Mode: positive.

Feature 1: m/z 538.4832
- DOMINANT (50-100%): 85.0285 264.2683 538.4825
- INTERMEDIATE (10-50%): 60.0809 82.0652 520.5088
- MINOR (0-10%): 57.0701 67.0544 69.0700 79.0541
Ion formula C33H64NO4+; adduct and structure open. Class: Fatty Acyls. This scan alone may not settle the call. Eluted at 495 s.
Assigned peaks: m/z 538.4825 precursor; m/z 264.2683 C18H34N+; m/z 85.0285 C4H5O2+; m/z 82.0652 C5H8N+; m/z 79.0541 C6H7+; m/z 69.0700 C5H9+; m/z 67.0544 C5H7+; m/z 60.0809 C3H10N+; m/z 57.0701 C4H9+

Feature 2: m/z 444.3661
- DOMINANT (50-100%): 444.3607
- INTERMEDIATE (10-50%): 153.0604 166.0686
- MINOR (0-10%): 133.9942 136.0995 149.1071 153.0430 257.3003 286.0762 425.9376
Small ions: 149.1071 C9H13N2+. Eluted at 473 s.

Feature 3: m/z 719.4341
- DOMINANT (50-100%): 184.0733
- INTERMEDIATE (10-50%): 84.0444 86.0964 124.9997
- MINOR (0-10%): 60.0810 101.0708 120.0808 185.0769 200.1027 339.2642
Small ions: 120.0808 C8H10N+, 101.0708 C4H9N2O+, 86.0964 C5H12N+, 84.0444 C4H6NO+. Eluted at 430 s.

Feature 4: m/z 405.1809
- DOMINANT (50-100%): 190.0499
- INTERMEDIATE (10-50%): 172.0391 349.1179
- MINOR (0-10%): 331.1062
Formula candidates: C24H25N2O4+ (80% of fragment height); C16H29N4O6S+ (87% of fragment height). The first would be C24H24N2O4 as [M+H]+. Under C24H25N2O4+: peaks explained: 349.1179 C20H17N2O4+, 190.0499 C10H8NO3+, 172.0391 C10H6NO2+. Precursor loses C4H8 to 349.1179. Eluted at 409 s.

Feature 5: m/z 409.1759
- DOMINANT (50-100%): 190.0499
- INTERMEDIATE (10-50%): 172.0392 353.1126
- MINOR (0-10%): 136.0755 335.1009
Best ion formula, uncertain: C23H25N2O5+. Eluted at 345 s.
Assigned peaks: m/z 353.1126 C19H17N2O5+ (loss of C4H8); m/z 190.0499 C10H8NO3+; m/z 172.0392 C10H6NO2+; m/z 136.0755 C8H10NO+

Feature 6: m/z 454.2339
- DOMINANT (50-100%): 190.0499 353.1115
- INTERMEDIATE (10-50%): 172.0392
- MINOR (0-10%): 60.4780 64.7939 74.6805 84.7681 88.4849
C25H32N3O5+; most likely C25H31N3O5 as [M+H]+. No structure assigned. Eluted at 345 s.
Assigned peaks: m/z 190.0499 C10H8NO3+; m/z 172.0392 C10H6NO2+

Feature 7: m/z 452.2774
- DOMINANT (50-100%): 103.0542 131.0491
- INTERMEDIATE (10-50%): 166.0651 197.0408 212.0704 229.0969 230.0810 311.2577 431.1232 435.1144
Tentatively the lipid LPE 16:1 (C21H42NO7P, [M+H]+). This scan alone may not settle the call. Eluted at 425 s.
Assigned peaks: m/z 311.2577 C19H35O3+; m/z 166.0651 C12H8N+; m/z 131.0491 C9H7O+; m/z 103.0542 C8H7+

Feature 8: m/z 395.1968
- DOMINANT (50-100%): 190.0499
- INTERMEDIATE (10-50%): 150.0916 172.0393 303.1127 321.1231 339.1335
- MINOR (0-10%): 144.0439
C23H27N2O4+; most likely C23H26N2O4 as [M+H]+. No structure assigned. Eluted at 369 s.
Assigned peaks: m/z 339.1335 C19H19N2O4+ (loss of C4H8); m/z 321.1231 C19H17N2O3+ (loss of C4H10O); m/z 190.0499 C10H8NO3+; m/z 172.0393 C10H6NO2+; m/z 150.0916 C9H12NO+; m/z 144.0439 C9H6NO+

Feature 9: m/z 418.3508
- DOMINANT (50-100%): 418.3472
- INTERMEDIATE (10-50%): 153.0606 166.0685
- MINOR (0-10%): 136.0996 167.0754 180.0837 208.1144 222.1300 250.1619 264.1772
Formula candidates: C27H48NS+ (49% of fragment height). Eluted at 469 s.

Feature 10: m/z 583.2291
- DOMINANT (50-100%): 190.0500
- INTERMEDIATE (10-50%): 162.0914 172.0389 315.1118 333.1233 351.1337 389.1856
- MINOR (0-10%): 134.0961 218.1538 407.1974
Formula candidates: C30H35N2O10+ (89% of fragment height). Small ions: 134.0961 C9H12N+. Eluted at 344 s.

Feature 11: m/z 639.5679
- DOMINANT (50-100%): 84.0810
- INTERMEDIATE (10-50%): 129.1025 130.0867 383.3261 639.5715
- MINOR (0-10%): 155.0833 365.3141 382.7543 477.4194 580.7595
C38H75N2O5+; most likely C38H74N2O5 as [M+H]+. No structure assigned. Eluted at 512 s.
Chance of each structure for C38H74N2O5 [M+H]+: 6% CCCCCCCCCCCCCCCC(=O)OC(CCCCCCCCCCCCC)CC(=O)NC(CCCCN)C(=O)O (in silico); 4% NCCCCC(NC(=O)CCCCCCCCCCCCCCCCCCCCCCCCCCCCCCC(=O)O)C(=O)O (in silico); 90% none of these
Assigned peaks: m/z 639.5715 precursor; m/z 383.3261 C22H43N2O3+; m/z 130.0867 C6H12NO2+; m/z 129.1025 C6H13N2O+; m/z 84.0810 C5H10N+

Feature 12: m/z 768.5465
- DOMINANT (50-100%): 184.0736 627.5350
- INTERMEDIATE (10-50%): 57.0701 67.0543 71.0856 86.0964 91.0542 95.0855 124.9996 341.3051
Small ions: 95.0855 C7H11+, 91.0542 C7H7+, 86.0964 C5H12N+, 71.0856 C5H11+, 67.0543 C5H7+, 57.0701 C4H9+. Often a marker: 91.0542 (benzyl or tropylium); isomers are possible. Eluted at 494 s.

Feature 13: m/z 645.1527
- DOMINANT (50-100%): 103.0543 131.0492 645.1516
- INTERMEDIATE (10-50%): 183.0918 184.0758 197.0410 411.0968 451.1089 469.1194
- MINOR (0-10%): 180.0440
Formula candidates: C24H29N4O17+ (100% of fragment height). Precursor loses C6H8O6 to 469.1194. Small ions: 103.0543 C8H7+. Eluted at 353 s.

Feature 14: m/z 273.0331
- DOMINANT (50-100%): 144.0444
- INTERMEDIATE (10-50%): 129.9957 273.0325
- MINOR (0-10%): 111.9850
[M+H]+ of C13H8N2O3S, probably Indolokine A5, O=C(O)c1csc(C(=O)c2c[nH]c3ccccc23)n1. Eluted at 322 s.
Chance of each structure for C13H8N2O3S [M+H]+: 74% Indolokine A5, O=C(O)c1csc(C(=O)c2c[nH]c3ccccc23)n1; 3% 1H-indole-3-carbonyl 1,3-thiazole-4-carboxylate, O=C(OC(=O)c1c[nH]c2ccccc12)c1cscn1; 23% none of these
Assigned peaks: m/z 273.0325 precursor; m/z 144.0444 C9H6NO+ (*C(=O)c1c[nH]c2ccccc12); m/z 129.9957 C4H4NO2S+ (*c1nc(C(=O)O)cs1); m/z 111.9850 C4H2NOS+

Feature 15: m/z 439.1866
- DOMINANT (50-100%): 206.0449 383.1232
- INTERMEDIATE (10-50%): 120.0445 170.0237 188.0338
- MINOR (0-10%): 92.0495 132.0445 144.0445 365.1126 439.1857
Best ion formula, uncertain: C24H27N2O6+. Eluted at 367 s.
Assigned peaks: m/z 439.1857 precursor; m/z 383.1232 C20H19N2O6+ (loss of C4H8); m/z 365.1126 C20H17N2O5+ (loss of C4H10O); m/z 206.0449 C10H8NO4+; m/z 188.0338 C10H6NO3+; m/z 144.0445 C9H6NO+; m/z 132.0445 C8H6NO+; m/z 120.0445 C7H6NO+; m/z 92.0495 C6H6N+

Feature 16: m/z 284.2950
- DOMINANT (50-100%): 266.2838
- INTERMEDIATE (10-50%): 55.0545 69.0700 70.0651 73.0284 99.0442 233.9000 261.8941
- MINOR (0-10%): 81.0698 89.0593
Tentatively the lipid SPB 18:1;O (C18H37NO, [M+H]+). Eluted at 413 s.
Assigned peaks: m/z 266.2838 C18H36N+ (loss of H2O); m/z 81.0698 C6H9+; m/z 70.0651 C4H8N+; m/z 69.0700 C5H9+; m/z 55.0545 C4H7+

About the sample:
Sample origin: Homo sapiens
Acquired on: Q Exactive
Clinical group: cystic fibrosis
Treatment: before Trikafta
Data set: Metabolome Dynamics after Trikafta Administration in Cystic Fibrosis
Tags: Cystic fibrosis, TRIKAFTA
Repository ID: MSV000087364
